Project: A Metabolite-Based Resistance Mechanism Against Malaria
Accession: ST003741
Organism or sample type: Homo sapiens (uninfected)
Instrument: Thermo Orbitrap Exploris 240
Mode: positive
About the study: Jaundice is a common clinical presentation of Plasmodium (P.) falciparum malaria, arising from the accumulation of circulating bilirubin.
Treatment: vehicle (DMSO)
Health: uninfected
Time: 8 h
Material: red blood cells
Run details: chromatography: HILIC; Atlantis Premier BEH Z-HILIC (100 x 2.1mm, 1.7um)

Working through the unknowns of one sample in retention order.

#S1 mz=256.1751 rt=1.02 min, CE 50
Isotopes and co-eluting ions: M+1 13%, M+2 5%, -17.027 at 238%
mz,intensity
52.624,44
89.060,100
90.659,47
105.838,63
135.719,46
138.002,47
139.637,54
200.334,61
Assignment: Composition C10H26NO6+; not identified further. This ion alone may not settle the call. Some main peaks are unassigned, so the spectrum may be mixed.

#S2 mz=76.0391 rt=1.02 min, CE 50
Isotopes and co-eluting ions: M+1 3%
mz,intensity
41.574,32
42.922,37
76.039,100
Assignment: Tentative composition C2H6NO2+. This scan alone may not settle the call.

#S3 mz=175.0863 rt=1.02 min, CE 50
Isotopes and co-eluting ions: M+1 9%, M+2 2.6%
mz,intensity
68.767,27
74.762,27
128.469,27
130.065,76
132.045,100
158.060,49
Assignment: C10H11N2O+; most likely C10H10N2O as [M+H]+. No structure assigned. Confidence 0.92.
Ranked candidates for C10H10N2O [M+H]+: 3-[(E)-2-aminoethenyl]-1H-indol-5-ol, NC=Cc1c[nH]c2ccc(O)cc12 0.07; indole-3-acetamide, NC(=O)Cc1c[nH]c2ccccc12 0.04; not listed 0.89
Peak formulas, by exact mass: 130.065 = C9H8N+ (loss of CH3NO); 132.045 = C8H6NO+ (loss of C2H5N); 158.060 = C10H8NO+ (loss of NH3)
